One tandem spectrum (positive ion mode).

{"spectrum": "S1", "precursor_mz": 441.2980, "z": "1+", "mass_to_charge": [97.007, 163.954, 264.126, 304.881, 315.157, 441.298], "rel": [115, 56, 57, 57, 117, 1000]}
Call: Ion formula probably C26H42NaO4+. Observed at 16.0 min. CE 27.5.

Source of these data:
Sample origin: Homo sapiens
Mass spectrometer: Thermo Q Exactive Orbitrap
This injection: treatment: adipogenic differentiation cocktail; material: Adipocyte spheroids; strain: TERT-hWA; method: ACN phase; reversed phase C18; positive mode; extract: ACN phase; time: day 6
Title: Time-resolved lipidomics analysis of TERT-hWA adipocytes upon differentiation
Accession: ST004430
